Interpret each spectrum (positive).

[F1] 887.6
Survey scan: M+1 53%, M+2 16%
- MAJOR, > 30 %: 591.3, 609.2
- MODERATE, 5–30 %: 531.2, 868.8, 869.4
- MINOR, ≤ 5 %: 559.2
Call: Ion formula probably C55H75N4O6+. The call may need more than this one scan. RT 55.0 min. Collision energy 35.
Structure candidates for C55H74N4O6 [M+H]+, most likely first: Bacteriochlorophyll B, CC=C1c2cc3[nH]c4c(c3C)C(=O)C(C(=O)OC)c4c3nc(cc4[nH]c(cc(n2)C1C)c(C(C)=O)c4C)C(C)C3CCC(=O)OCC=C(C)CCCC(C)CCCC(C)CCCC(C)C (10%); C=Cc1c2[nH]c(c1C)C=C1NC(=C3c4[nH]c(c(C)c4C(=O)C3C(=O)OC)C=c3[nH]c(c(C=O)c3CC)=C2)C(CCC(=O)OCC=C(C)CCCC(C)CCCC(C)CCCC(C)C)C1C (3%); something else (87%)

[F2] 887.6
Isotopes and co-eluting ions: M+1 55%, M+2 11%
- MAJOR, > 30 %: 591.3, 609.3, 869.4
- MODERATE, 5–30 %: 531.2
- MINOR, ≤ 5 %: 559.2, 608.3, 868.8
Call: Ion formula probably C55H75N4O6+. The call may need more than this one scan. RT 54.8 min. Collision energy 35.
Structure candidates for C55H74N4O6 [M+H]+, most likely first: Bacteriochlorophyll B, CC=C1c2cc3[nH]c4c(c3C)C(=O)C(C(=O)OC)c4c3nc(cc4[nH]c(cc(n2)C1C)c(C(C)=O)c4C)C(C)C3CCC(=O)OCC=C(C)CCCC(C)CCCC(C)CCCC(C)C (13%); C=Cc1c2[nH]c(c1C)C=C1NC(=C3c4[nH]c(c(C)c4C(=O)C3C(=O)OC)C=c3[nH]c(c(C=O)c3CC)=C2)C(CCC(=O)OCC=C(C)CCCC(C)CCCC(C)CCCC(C)C)C1C (4%); C=CC1=C(C)C2=NC1=CC1=NC(=CC3=C(C)C4=C(O)C(C(=O)OC)C(=C5NC(=C2)C(C)C5CCC(=O)OCC=C(C)CCCC(C)CCCC(C)CCCC(C)C)C4=N3)C(CC)=C1OC (3%); something else (80%)

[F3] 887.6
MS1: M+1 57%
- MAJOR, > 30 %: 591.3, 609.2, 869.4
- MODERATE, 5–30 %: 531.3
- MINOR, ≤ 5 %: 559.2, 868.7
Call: Ion formula probably C55H75N4O6+. The call may need more than this one scan. RT 54.9 min. Collision energy 35.
Structure candidates for C55H74N4O6 [M+H]+, most likely first: Bacteriochlorophyll B, CC=C1c2cc3[nH]c4c(c3C)C(=O)C(C(=O)OC)c4c3nc(cc4[nH]c(cc(n2)C1C)c(C(C)=O)c4C)C(C)C3CCC(=O)OCC=C(C)CCCC(C)CCCC(C)CCCC(C)C (13%); C=Cc1c2[nH]c(c1C)C=C1NC(=C3c4[nH]c(c(C)c4C(=O)C3C(=O)OC)C=c3[nH]c(c(C=O)c3CC)=C2)C(CCC(=O)OCC=C(C)CCCC(C)CCCC(C)CCCC(C)C)C1C (4%); C=CC1=C(C)C2=NC1=CC1=NC(=CC3=C(C)C4=C(O)C(C(=O)OC)C(=C5NC(=C2)C(C)C5CCC(=O)OCC=C(C)CCCC(C)CCCC(C)CCCC(C)C)C4=N3)C(CC)=C1OC (3%); something else (80%)

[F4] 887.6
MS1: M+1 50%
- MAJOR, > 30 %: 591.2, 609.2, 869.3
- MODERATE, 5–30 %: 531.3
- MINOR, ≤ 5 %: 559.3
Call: Ion formula probably C55H75N4O6+. The call may need more than this one scan. RT 54.9 min. Collision energy 35.

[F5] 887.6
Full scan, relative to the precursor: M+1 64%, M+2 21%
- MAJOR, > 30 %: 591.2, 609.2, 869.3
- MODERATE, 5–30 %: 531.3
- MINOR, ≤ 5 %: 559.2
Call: Ion formula probably C55H75N4O6+. The call may need more than this one scan. RT 55.0 min. Collision energy 35.

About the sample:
Organism listed for the study: Spinacia oleracea
MS platform: LTQ-FT (Thermo Fisher Scientific)
Run details: organism: Spinacia oleracea; tissue: leaf; cultivar: Kanaji
Data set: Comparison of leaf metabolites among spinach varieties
